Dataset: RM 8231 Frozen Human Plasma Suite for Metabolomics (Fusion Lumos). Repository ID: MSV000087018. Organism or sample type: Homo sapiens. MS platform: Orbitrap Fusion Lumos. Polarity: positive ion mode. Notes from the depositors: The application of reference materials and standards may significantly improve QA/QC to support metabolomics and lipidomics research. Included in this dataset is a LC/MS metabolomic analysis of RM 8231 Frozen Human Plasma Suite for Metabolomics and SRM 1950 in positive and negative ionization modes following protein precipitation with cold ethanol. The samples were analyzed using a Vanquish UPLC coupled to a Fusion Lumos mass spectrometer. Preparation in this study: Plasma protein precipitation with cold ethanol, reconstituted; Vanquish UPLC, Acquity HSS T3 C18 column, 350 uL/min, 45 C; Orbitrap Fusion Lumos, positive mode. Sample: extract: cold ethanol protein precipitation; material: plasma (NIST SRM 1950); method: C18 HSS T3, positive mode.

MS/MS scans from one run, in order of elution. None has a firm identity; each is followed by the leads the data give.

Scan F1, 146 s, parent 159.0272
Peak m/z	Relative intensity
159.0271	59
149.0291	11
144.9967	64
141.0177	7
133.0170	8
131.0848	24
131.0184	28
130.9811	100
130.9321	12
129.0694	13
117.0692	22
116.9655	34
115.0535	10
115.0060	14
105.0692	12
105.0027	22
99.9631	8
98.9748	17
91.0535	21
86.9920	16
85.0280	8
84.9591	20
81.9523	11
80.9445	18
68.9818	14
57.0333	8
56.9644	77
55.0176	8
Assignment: The ion is C5H4N4NaO+. Another ion of the same compound would help confirm this. Much of the strong signal is not assigned to this ion.

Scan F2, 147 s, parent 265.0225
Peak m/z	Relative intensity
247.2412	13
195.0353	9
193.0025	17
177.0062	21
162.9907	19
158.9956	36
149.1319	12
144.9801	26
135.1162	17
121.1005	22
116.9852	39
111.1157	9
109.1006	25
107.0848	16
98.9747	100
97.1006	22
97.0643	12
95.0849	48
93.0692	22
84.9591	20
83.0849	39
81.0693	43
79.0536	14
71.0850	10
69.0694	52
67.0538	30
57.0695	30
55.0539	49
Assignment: Likely calcium adduct ion: CaC7H13O8+. This scan alone may not settle the call. Estimated probability 0.82.

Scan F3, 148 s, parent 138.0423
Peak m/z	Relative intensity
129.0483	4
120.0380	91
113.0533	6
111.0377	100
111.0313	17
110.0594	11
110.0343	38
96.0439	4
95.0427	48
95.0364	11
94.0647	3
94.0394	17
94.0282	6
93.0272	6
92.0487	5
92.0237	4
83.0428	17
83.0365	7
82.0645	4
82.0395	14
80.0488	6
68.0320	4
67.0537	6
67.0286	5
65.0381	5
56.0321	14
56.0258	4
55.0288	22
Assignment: Mass differences fit HCN to 111.0313, HNCO to 95.0364. By mass alone: 110.0343 C4H4N3O+, 94.0394 C4H4N3+, 94.0282 C5H4NO+, 82.0395 C3H4N3+, 80.0488 C5H6N+, 55.0288 C2H3N2+.

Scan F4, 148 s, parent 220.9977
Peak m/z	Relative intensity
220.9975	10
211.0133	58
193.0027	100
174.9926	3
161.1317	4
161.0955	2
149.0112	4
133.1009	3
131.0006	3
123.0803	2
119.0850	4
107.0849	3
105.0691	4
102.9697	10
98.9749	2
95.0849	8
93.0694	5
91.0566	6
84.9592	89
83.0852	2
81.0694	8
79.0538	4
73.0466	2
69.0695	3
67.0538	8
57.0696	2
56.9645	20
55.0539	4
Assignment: Likely calcium adduct ion: CaC6H5N4O3+. Estimated probability 0.55.

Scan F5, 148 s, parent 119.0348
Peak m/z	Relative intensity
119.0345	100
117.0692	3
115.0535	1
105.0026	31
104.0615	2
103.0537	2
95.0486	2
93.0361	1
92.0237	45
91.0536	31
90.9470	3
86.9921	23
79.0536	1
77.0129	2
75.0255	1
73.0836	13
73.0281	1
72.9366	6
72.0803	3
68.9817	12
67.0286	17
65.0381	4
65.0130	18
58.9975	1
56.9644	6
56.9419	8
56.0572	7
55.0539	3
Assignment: The ion is C5H3N4+. Another ion of the same compound would help confirm this.

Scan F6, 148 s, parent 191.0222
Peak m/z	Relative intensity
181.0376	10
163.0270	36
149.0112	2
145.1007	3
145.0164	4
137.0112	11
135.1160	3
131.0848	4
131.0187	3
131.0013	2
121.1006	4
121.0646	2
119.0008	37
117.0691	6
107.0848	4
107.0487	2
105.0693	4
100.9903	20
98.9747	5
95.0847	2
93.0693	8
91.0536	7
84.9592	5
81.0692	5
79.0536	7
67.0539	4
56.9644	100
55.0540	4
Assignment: Likely calcium adduct ion: CaC5H11O5+. Estimated probability 0.77.

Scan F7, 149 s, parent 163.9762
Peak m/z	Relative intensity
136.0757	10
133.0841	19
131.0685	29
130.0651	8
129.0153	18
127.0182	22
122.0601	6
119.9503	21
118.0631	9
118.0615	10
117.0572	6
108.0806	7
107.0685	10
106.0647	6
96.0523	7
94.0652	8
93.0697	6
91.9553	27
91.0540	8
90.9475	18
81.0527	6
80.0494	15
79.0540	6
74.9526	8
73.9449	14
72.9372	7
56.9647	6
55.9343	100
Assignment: Likely iron adduct ion: FeC3H8O4+. Estimated probability 0.94.

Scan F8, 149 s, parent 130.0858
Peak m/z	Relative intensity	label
117.0566	57
115.0535	4
114.0543	4
105.0693	3
104.0486	3
95.0486	2
92.0572	2
91.0538	2
90.0544	6	C3H8NO2+ (C3H4 lost)
87.0434	2
86.0958	100	C5H12N+ (CO2 lost)
86.0594	7	C4H8NO+ (C2H4O lost)
86.0490	2
86.0052	5
84.0438	6	C4H6NO+ (C2H6O lost)
72.0439	14	C3H6NO+ (C3H6O lost)
69.0694	12	C5H9+ (CH3NO2 lost)
68.0492	2
60.0441	3
58.9949	2
58.0647	8	C3H8N+ (C3H4O2 lost)
57.0570	2
56.9644	7
56.0491	5	C3H6N+ (C3H6O2 lost)
55.9450	3
55.9340	18
55.0540	2
55.0175	5	C3H3O+ (C3H9NO lost)
Assignment: Ion C6H12NO2+, likely [M+H]+ of C6H11NO2; structure open. Estimated probability 0.76.
